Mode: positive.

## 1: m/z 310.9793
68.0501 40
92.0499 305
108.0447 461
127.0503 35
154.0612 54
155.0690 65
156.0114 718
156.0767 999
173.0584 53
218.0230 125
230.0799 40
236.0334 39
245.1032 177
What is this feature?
Low-mass fragments fit 108.0447 C6H6NO+, 92.0499 C6H6N+. tR 195 s.

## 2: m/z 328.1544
71.7957 33
148.0313 31
183.7578 39
224.4856 109
253.3850 31
268.0967 999 C16H14NO3+
286.1074 301 C16H16NO4+
309.4516 33
What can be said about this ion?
Likely formula C19H21NO4 ([M+H]+, ion C19H22NO4+). tR 324 s.

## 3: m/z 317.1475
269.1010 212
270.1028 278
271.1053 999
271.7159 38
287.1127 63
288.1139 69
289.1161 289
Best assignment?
Precursor loses C2H4 to 289.1161, C2H6O to 271.1053. tR 301 s.

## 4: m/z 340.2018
57.0704 118 C4H9+
74.0970 999 C4H12N+
202.7619 32
221.2230 141
What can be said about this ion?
Ion formula probably C20H26N3O2+. tR 289 s.

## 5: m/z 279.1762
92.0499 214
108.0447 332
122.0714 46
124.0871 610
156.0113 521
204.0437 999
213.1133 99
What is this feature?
No confident match or formula. tR 102 s.

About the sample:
Instrument: Q Exactive HF
Method: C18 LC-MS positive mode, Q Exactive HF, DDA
Run type: pooled QC
Study: Botrytis-Bacillus - Interaction
